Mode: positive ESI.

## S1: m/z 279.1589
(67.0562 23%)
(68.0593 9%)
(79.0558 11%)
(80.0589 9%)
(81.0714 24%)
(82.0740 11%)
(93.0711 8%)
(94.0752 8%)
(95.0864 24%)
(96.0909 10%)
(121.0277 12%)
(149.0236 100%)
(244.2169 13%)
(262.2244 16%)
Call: Tentatively Dibutyl phthalate, CCCCOC(=O)c1ccccc1C(=O)OCCCC or a related isomer (C16H22O4, [M+H]+). Class: Benzene and substituted derivatives. Estimated probability 0.63. Elutes at 8.1 min.
Ranked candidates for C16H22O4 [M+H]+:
Dibutyl phthalate, CCCCOC(=O)c1ccccc1C(=O)OCCCC 63%
Diisobutyl phthalate, CC(C)COC(=O)c1ccccc1C(=O)OCC(C)C 6%
something else 31%
Peaks:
79.0558 C6H7+
81.0714 C6H9+ (loss of C10H14O4)
93.0711 C7H9+ (loss of C9H14O4)
95.0864 C7H11+ (loss of C9H12O4)
121.0277 C7H5O2+ (loss of C9H18O2)
149.0236 C8H5O3+ (loss of C8H18O)

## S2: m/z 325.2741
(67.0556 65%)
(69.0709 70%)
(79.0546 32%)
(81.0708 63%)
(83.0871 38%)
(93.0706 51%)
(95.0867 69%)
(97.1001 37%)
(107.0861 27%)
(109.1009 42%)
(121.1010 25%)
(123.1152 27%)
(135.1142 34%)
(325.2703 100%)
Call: Fragments with one fitting formula: 107.0861 C8H11+, 97.1001 C7H13+, 95.0867 C7H11+, 93.0706 C7H9+, 83.0871 C6H11+, 81.0708 C6H9+, 79.0546 C6H7+, 69.0709 C5H9+, 67.0556 C5H7+. No confident formula. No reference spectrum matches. Elutes at 8.1 min.

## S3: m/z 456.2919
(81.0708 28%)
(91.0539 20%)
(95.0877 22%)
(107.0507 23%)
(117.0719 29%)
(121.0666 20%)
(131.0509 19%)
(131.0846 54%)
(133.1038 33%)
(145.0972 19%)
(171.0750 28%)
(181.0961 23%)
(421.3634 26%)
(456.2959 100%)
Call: Fragments with one fitting formula: 81.0708 C6H9+. No confident formula. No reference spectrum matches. Elutes at 8.2 min.

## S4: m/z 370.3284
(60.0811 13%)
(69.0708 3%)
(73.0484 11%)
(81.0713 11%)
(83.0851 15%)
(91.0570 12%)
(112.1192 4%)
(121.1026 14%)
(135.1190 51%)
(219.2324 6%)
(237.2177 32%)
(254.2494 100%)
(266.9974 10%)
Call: Fragments with one fitting formula: 121.1026 C9H13+, 83.0851 C6H11+, 81.0713 C6H9+, 60.0811 C3H10N+. No confident formula. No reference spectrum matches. Elutes at 8.2 min.

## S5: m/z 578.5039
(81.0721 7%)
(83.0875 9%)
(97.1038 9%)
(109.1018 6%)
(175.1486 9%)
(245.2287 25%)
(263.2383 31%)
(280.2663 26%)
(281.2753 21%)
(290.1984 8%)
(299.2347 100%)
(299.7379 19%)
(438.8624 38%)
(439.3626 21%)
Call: Fragments with one fitting formula: 109.1018 C8H13+. No confident formula. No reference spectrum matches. Elutes at 8.3 min.

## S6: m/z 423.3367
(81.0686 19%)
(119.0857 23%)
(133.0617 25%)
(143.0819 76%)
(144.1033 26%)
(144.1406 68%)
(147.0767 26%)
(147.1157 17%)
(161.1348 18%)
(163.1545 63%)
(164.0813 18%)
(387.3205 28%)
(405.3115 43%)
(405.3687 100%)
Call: Fragments with one fitting formula: 163.1545 C6H19N4O+, 144.1033 C7H14NO2+. No confident formula. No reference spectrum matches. Elutes at 8.4 min.

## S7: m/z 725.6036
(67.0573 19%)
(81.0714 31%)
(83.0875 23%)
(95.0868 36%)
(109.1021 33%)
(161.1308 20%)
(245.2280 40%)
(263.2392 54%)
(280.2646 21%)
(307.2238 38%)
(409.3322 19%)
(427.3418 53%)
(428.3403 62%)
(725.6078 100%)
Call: Fragments with one fitting formula: 109.1021 C8H13+, 95.0868 C7H11+, 81.0714 C6H9+. Formula candidates: C42H81N2O7+ (83% of fragment height). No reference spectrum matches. Elutes at 8.4 min.

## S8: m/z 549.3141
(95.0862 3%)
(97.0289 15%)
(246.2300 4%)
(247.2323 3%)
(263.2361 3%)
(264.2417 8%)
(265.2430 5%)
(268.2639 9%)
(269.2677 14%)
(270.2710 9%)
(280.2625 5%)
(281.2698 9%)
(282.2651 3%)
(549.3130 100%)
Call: Fragments with one fitting formula: 95.0862 C7H11+. No confident formula. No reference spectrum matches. Elutes at 8.5 min.

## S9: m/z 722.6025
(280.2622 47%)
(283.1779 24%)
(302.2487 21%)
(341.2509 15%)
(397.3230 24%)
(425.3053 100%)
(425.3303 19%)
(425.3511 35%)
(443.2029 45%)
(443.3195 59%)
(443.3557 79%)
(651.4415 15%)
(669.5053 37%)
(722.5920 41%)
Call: No confident formula. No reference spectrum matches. Elutes at 8.5 min.

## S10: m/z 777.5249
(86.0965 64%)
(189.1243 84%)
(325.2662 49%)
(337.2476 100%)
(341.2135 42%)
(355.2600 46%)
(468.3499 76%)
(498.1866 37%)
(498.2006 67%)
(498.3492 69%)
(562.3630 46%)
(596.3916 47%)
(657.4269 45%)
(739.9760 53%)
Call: Fragments with one fitting formula: 86.0965 C5H12N+. Possible markers: 86.0965 (leucine or isoleucine immonium). No confident formula. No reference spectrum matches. Elutes at 8.5 min.

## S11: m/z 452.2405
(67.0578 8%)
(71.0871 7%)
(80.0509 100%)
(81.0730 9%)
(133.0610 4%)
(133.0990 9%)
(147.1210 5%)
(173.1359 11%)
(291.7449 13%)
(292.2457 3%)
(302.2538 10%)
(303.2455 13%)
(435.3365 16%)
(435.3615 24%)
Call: Fragments with one fitting formula: 80.0509 C5H6N+, 71.0871 C5H11+. No confident formula. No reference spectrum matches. Elutes at 8.5 min.

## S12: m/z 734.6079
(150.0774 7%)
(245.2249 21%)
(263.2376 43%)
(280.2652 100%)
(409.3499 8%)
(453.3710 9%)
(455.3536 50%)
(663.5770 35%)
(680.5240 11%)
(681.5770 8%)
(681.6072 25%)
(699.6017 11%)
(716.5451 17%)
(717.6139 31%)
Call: Formula candidates: C48H80NO4+ (85% of fragment height). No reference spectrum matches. Elutes at 8.6 min.

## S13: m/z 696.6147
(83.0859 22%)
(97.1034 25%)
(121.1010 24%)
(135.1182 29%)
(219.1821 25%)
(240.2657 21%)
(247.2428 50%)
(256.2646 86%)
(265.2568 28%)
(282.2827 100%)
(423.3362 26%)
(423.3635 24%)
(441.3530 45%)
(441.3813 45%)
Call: Ion formula probably C42H82NO6+. Estimated probability 0.63. Elutes at 8.7 min.
Peaks:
83.0859 C6H11+
121.1010 C9H13+
135.1182 C10H15+
247.2428 C18H31+
256.2646 C16H34NO+

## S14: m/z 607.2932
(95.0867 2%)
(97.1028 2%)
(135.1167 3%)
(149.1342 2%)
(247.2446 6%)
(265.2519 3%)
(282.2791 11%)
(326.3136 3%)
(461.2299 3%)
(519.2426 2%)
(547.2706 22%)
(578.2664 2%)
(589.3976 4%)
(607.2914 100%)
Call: Mass differences fit C2H4O2 to 547.2706. Fragments with one fitting formula: 149.1342 C11H17+, 97.1028 C7H13+, 95.0867 C7H11+. No confident formula. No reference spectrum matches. Elutes at 8.7 min.

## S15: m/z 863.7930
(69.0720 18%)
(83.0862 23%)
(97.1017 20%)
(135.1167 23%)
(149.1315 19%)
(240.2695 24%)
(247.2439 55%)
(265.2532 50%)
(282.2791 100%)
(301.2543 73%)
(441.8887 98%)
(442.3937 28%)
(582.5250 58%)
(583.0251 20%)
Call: Fragments with one fitting formula: 97.1017 C7H13+, 83.0862 C6H11+. No confident formula. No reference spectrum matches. Elutes at 8.8 min.

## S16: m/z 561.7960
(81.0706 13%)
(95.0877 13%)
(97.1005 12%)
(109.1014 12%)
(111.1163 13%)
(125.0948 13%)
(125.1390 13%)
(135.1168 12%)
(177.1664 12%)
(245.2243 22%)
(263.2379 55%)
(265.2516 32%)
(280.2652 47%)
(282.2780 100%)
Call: Fragments with one fitting formula: 111.1163 C8H15+, 109.1014 C8H13+, 97.1005 C7H13+, 81.0706 C6H9+. No confident formula. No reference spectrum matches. Elutes at 8.8 min.

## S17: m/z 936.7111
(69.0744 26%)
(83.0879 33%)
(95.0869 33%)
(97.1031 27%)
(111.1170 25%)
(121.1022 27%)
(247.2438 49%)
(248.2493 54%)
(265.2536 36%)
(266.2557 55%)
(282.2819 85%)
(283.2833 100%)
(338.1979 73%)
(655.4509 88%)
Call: Fragments with one fitting formula: 121.1022 C9H13+, 111.1170 C8H15+, 95.0869 C7H11+. No confident formula. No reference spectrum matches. Elutes at 8.8 min.

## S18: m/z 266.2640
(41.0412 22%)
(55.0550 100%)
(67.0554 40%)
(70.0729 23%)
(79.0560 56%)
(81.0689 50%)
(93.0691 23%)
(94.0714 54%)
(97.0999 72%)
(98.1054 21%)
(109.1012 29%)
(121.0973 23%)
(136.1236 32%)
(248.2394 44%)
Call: Fragments with one fitting formula: 55.0550 C4H7+. No confident formula. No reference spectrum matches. Elutes at 8.8 min.

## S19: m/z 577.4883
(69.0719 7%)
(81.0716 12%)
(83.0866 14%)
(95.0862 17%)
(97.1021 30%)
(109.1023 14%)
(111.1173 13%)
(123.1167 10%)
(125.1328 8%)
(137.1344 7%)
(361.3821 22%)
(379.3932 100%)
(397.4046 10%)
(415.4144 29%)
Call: Fragments with one fitting formula: 125.1328 C9H17+, 111.1173 C8H15+, 109.1023 C8H13+, 97.1021 C7H13+, 95.0862 C7H11+, 83.0866 C6H11+, 81.0716 C6H9+. Formula candidates: C36H65O5+ (84% of fragment height). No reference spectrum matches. Elutes at 8.9 min.

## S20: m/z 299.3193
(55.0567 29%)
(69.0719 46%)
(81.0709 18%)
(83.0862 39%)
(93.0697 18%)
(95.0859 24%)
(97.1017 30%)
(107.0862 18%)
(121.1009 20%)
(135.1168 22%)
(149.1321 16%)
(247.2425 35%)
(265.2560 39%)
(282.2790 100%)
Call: Fragments with one fitting formula: 97.1017 C7H13+, 95.0859 C7H11+, 83.0862 C6H11+, 81.0709 C6H9+. No confident formula. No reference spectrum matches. Elutes at 8.9 min.

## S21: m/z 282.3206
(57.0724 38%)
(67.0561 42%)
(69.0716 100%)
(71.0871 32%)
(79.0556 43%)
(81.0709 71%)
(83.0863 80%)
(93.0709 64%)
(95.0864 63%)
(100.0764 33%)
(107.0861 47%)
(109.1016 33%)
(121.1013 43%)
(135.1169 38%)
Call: Fragments with one fitting formula: 81.0709 C6H9+, 79.0556 C6H7+, 71.0871 C5H11+, 69.0716 C5H9+. No confident formula. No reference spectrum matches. Elutes at 8.9 min.

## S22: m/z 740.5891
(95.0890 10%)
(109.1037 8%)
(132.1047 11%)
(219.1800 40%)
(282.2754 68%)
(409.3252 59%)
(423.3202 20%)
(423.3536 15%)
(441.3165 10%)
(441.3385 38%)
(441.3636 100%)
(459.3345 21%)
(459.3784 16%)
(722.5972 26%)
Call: No confident formula. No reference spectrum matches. Elutes at 9.0 min.

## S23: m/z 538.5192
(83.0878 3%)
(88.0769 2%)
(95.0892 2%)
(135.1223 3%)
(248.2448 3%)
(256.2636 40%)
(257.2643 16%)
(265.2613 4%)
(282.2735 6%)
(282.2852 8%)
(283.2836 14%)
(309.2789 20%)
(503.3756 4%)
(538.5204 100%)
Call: A weak lead: Cer 34:1;O2, C34H67NO3, [M+H]+. Estimated probability 0.66. Elutes at 9.0 min.
Peaks:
88.0769 C4H10NO+
256.2636 C16H34NO+
309.2789 C20H37O2+
538.5204 C34H68NO3+ precursor

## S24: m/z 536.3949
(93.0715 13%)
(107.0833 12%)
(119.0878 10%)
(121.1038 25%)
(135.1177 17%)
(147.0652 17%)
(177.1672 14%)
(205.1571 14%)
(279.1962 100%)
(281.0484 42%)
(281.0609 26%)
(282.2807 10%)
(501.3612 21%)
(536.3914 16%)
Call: Ion formula probably C31H54NO6+. Estimated probability 0.60. Elutes at 9.0 min.
Peaks:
93.0715 C7H9+
135.1177 C10H15+
147.0652 C6H11O4+
279.1962 C17H27O3+
282.2807 C18H36NO+
501.3612 C31H49O5+ (loss of H2O + NH3)
536.3914 C31H54NO6+ precursor

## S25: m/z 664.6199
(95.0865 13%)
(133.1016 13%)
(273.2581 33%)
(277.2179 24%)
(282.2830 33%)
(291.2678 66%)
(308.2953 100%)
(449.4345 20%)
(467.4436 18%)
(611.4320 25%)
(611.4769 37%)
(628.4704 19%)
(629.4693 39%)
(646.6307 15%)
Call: Ion formula probably C42H82NO4+. This ion alone may not settle the call. Estimated probability 0.62. Elutes at 9.0 min.
Peaks:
95.0865 C7H11+
133.1016 C10H13+
273.2581 C20H33+
277.2179 C18H29O2+
291.2678 C20H35O+
308.2953 C20H38NO+
449.4345 C30H57O2+
467.4436 C30H59O3+ (loss of C12H23NO)

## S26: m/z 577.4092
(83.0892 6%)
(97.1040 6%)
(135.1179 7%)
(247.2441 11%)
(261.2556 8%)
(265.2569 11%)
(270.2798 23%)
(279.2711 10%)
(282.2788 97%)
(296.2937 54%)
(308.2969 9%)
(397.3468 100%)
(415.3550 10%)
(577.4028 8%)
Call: Mass differences fit C6H12O6 to 397.3468. Fragments with one fitting formula: 135.1179 C10H15+. No confident formula. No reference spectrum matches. Elutes at 9.1 min.

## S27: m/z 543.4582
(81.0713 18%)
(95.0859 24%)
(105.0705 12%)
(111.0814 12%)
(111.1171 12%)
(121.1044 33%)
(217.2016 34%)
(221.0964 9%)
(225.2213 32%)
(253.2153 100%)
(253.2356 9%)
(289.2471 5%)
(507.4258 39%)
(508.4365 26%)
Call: Fragments with one fitting formula: 111.1171 C8H15+, 105.0705 C8H9+, 95.0859 C7H11+, 81.0713 C6H9+. No confident formula. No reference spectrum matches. Elutes at 9.1 min.

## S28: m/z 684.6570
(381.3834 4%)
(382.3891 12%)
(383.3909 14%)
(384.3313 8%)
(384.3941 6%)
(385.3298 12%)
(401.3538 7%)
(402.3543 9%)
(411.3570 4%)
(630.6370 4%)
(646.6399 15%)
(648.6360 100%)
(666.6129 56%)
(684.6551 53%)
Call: Mass differences fit 2 H2O to 648.6360. Formula candidates: C42H86NO5+ (60% of fragment height). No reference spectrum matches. Elutes at 9.3 min.

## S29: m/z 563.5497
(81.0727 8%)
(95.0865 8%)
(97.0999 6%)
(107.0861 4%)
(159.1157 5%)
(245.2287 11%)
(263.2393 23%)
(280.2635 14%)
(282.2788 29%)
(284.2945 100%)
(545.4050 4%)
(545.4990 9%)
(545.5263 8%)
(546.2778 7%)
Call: Fragments with one fitting formula: 95.0865 C7H11+. Formula candidates: C36H71N2O2+ (67% of fragment height). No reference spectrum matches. Elutes at 9.3 min.

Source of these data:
Source given for the study: unidentified soil organisms
Acquired on: TripleTOF 5600
This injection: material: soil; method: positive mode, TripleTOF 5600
Data set: Nitrogen deposition soil samples
Keywords: untargeted soil metabolomics
